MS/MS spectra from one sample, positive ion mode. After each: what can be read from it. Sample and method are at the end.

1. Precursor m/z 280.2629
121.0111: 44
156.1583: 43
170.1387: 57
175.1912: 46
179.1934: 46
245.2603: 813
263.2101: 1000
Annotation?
Composition C18H34NO+; not identified further. This scan alone may not settle the call. Some main peaks are unassigned, so the spectrum may be mixed. It comes off at 1050 s.

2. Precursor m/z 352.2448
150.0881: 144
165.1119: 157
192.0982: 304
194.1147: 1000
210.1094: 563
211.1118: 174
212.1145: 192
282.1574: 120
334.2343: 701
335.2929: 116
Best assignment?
Mass differences fit H2O to 334.2343. Ranked ion formulas (unconfirmed): C18H35NNaO4+ (score 0.24, explains 52%). It comes off at 1053 s.

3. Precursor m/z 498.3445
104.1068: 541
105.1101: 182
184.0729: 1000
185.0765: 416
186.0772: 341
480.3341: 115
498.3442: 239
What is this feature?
Composition C24H51NO7P+; not identified further. The selected precursor is its M+2 isotope peak. It comes off at 1077 s.

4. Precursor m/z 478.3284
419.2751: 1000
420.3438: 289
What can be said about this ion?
Composition C24H49NO6P+; not identified further. This scan alone may not settle the call. It comes off at 1079 s.

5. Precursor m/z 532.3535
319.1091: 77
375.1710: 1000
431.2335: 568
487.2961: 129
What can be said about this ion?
Mass differences fit C2H7N to 487.2961. Ranked ion formulas (unconfirmed): C31H51NO4P+ (score 0.76, explains 95%). If right, neutral C31H50NO4P, [M+H]+. If C31H51NO4P+: peaks explained: 487.2961 C29H44O4P+, 431.2335 C25H36O4P+, 375.1710 C21H28O4P+, 319.1091 C17H20O4P+. It comes off at 1080 s.

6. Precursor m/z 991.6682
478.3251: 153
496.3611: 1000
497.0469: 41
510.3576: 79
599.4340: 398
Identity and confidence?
Composition C48H101N2O14P2+; not identified further. This scan alone may not settle the call. It comes off at 1083 s.
Peak formulas, by exact mass: 496.3611 C28H50NO6+ | 510.3576 C32H48NO4+ | 599.4340 C30H63O11+

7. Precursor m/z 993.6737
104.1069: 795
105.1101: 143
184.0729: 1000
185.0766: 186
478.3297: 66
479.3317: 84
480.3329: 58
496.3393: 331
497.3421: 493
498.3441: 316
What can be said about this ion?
Tentative composition C48H101N2O14P2+. The selected precursor is its M+2 isotope peak. It comes off at 1086 s.

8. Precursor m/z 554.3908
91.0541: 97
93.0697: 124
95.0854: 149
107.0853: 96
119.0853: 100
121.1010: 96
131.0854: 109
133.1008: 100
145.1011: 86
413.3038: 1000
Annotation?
Fragments with one fitting formula: 145.1011 C11H13+, 133.1008 C10H13+, 131.0854 C10H11+, 121.1010 C9H13+, 119.0853 C9H11+, 107.0853 C8H11+, 95.0854 C7H11+, 93.0697 C7H9+, 91.0541 C7H7+. It comes off at 1091 s.

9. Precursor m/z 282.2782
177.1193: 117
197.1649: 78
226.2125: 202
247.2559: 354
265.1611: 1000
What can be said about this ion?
Composition C18H36NO+; not identified further. Some main peaks are unassigned, so the spectrum may be mixed. It comes off at 1100 s.

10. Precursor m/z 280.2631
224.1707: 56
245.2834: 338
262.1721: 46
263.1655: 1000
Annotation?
Composition C18H34NO+; not identified further. This scan alone may not settle the call. Some main peaks are unassigned, so the spectrum may be mixed. It comes off at 1112 s.

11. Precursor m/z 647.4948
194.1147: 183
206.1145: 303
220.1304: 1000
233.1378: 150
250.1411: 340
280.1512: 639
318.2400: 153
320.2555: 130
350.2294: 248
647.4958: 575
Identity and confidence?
Likely formula C36H68N2O6 ([M+Na]+, ion C36H68N2NaO6+). It comes off at 1122 s.
Peak formulas, by exact mass: 194.1147 C9H17NNaO2+ | 206.1145 C10H17NNaO2+ | 220.1304 C11H19NNaO2+ | 233.1378 C11H21O5+ | 250.1411 C12H21NNaO3+ | 280.1512 C13H23NNaO4+ | 318.2400 C18H33NNaO2+ | 320.2555 C18H35NNaO2+ | 350.2294 C18H33NNaO4+ | 647.4958 C36H68N2NaO6+ (precursor)

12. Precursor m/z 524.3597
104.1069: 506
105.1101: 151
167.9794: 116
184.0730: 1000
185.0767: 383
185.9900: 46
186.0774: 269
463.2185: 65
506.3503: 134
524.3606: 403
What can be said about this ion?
Tentative composition C26H53NO7P+. The selected precursor is its M+2 isotope peak. It comes off at 1134 s.

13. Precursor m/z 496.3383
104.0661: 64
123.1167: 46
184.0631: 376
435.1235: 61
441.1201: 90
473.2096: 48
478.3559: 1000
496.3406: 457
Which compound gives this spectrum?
Composition C24H51NO7P+; not identified further. This scan alone may not settle the call. It comes off at 1142 s.

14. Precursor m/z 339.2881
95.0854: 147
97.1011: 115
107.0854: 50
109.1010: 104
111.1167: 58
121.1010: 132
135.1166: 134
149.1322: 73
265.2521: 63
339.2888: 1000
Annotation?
Likely formula C21H40O4 ([M+H-H2O]+, ion C21H39O3+). It comes off at 1142 s.
Peak formulas, by exact mass: 95.0854 C7H11+ | 97.1011 C7H13+ | 107.0854 C8H11+ | 109.1010 C8H13+ | 111.1167 C8H15+ | 121.1010 C9H13+ | 135.1166 C10H15+ | 149.1322 C11H17+ | 265.2521 C18H33O+ (loss of C3H6O2) | 339.2888 C21H39O3+ (precursor)

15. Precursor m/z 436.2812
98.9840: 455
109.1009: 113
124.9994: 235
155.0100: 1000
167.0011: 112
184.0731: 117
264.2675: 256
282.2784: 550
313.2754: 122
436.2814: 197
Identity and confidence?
A weak lead: LPE O-16:2, C21H42NO6P, [M+H]+. It comes off at 1144 s.
Peak formulas, by exact mass: 98.9840 H4O4P+ | 109.1009 C8H13+ | 124.9994 C2H6O4P+ | 155.0100 C3H8O5P+ | 184.0731 C5H15NO4P+ | 264.2675 C18H34N+ | 282.2784 C18H36NO+ | 436.2814 C21H43NO6P+ (precursor)

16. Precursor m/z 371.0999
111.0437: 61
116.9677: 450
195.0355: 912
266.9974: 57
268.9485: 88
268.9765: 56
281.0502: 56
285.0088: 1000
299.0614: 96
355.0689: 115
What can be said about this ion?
Reads as siloxane background ion. This scan alone may not settle the call. It comes off at 1153 s.

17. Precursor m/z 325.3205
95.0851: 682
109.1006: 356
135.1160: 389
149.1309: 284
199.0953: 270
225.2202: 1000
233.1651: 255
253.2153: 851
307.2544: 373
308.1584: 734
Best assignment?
Tentative composition C20H41N2O+. This scan alone may not settle the call. It comes off at 1161 s.

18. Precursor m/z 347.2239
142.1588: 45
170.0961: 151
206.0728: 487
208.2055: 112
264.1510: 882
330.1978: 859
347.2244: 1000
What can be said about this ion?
Tentative composition C21H32ClN2+. It comes off at 1165 s.
Peak formulas, by exact mass: 142.1588 C9H20N+ | 170.0961 C12H12N+ | 206.0728 C12H13ClN+ | 208.2055 C14H26N+ | 264.1510 C16H23ClN+ (loss of C5H9N) | 330.1978 C21H29ClN+ (loss of NH3) | 347.2244 C21H32ClN2+ (precursor)

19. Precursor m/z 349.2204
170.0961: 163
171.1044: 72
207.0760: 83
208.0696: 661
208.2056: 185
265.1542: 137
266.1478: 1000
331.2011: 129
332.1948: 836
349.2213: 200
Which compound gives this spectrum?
Mass differences fit NH3 to 332.1948. Ranked ion formulas (unconfirmed): C16H30N4NaO3+ (score 0.11, explains 66%). It comes off at 1169 s.

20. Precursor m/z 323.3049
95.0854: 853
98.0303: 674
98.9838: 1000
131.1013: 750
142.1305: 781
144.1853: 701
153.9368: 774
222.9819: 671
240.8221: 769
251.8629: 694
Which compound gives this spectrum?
Tentative composition C20H39N2O+. This scan alone may not settle the call. It comes off at 1175 s.

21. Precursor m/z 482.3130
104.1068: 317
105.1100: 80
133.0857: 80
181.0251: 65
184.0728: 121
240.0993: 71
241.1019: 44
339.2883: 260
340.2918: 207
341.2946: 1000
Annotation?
Mass differences fit C2H8NO4P to 341.2946. Fragments with one fitting formula: 133.0857 C6H13O3+, 104.1068 C5H14NO+. It comes off at 1192 s.

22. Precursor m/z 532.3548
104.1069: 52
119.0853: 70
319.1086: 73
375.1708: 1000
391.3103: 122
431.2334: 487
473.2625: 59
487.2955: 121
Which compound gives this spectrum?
Fragments with one fitting formula: 119.0853 C9H11+, 104.1069 C5H14NO+. It comes off at 1203 s.

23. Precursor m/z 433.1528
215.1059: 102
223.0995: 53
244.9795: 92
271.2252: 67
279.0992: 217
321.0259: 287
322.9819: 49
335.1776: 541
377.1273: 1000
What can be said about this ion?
Mass differences fit H3PO4 to 335.1776. Ranked ion formulas (unconfirmed): C19H31O7P2+ (score 0.26, explains 58%). It comes off at 1207 s.

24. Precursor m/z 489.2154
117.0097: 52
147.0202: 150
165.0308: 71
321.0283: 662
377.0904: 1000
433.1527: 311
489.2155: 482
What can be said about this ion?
Mass differences fit C4H8 to 433.1527. Ranked ion formulas (unconfirmed): C23H39O7P2+ (score 0.27, explains 100%). It comes off at 1209 s.

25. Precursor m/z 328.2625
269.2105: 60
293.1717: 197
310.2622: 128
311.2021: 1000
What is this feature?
Tentative composition C22H34NO+. This scan alone may not settle the call. Some main peaks are unassigned, so the spectrum may be mixed. It comes off at 1216 s.

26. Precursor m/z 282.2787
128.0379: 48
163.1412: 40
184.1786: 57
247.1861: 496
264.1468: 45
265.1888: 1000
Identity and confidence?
Composition C18H36NO+; not identified further. This scan alone may not settle the call. Some main peaks are unassigned, so the spectrum may be mixed. It comes off at 1230 s.

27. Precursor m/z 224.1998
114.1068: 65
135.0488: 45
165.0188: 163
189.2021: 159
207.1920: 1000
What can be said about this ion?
Tentative composition C14H26NO+. Some main peaks are unassigned, so the spectrum may be mixed. It comes off at 1255 s.

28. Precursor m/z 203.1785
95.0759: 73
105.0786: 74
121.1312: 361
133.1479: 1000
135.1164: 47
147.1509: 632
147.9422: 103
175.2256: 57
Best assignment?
Composition C15H23+; not identified further. This scan alone may not settle the call. Some main peaks are unassigned, so the spectrum may be mixed. It comes off at 1265 s.

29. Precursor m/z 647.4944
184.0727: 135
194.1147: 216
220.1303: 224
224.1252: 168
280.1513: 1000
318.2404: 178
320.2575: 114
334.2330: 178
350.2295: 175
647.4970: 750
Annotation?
Tentative composition C36H68N2NaO6+. This scan alone may not settle the call. It comes off at 1270 s.
Peak formulas, by exact mass: 194.1147 C9H17NNaO2+ | 220.1303 C11H19NNaO2+ | 224.1252 C10H19NNaO3+ | 280.1513 C13H23NNaO4+ | 318.2404 C18H33NNaO2+ | 320.2575 C20H34NO2+ | 350.2295 C18H33NNaO4+ | 647.4970 C36H68N2NaO6+ (precursor)

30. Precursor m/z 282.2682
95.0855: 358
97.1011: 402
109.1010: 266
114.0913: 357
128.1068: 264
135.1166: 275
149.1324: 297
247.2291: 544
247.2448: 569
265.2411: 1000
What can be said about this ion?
Unknown. It comes off at 1296 s.

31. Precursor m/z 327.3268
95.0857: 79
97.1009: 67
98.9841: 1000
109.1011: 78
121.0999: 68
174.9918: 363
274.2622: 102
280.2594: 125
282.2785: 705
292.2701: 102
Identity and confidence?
Fragments with one fitting formula: 109.1011 C8H13+, 97.1009 C7H13+, 95.0857 C7H11+. It comes off at 1313 s.

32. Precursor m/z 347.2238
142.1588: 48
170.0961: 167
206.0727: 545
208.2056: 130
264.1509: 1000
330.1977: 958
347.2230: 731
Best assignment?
Tentative composition C21H32ClN2+. It comes off at 1324 s.
Peak formulas, by exact mass: 142.1588 C9H20N+ | 170.0961 C12H12N+ | 206.0727 C12H13ClN+ | 208.2056 C14H26N+ | 264.1509 C16H23ClN+ (loss of C5H9N) | 330.1977 C21H29ClN+ (loss of NH3) | 347.2230 C21H32ClN2+ (precursor)

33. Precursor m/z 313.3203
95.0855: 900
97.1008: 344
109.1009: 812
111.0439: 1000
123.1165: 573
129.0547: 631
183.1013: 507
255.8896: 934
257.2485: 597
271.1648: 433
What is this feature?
Fragments with one fitting formula: 111.0439 C6H7O2+, 109.1009 C8H13+, 97.1008 C7H13+, 95.0855 C7H11+. It comes off at 1325 s.

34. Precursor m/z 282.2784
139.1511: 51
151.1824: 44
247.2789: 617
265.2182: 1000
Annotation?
Tentative composition C18H36NO+. This scan alone may not settle the call. Some main peaks are unassigned, so the spectrum may be mixed. It comes off at 1358 s.

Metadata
Species: Mus musculus
MS platform: LTQ Orbitrap Velos
Preparation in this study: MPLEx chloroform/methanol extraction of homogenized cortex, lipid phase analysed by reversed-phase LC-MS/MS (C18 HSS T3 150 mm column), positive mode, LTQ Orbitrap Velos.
Strain: C57BL/6J
Treatment: West Nile virus E218A mutant
Method: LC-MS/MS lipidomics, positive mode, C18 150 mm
Material: brain cortex
Time: 2 days
Extract: MPLEx chloroform/methanol, lipid phase
Dataset: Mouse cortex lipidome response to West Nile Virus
Keywords: omics, lipidomics, WNV
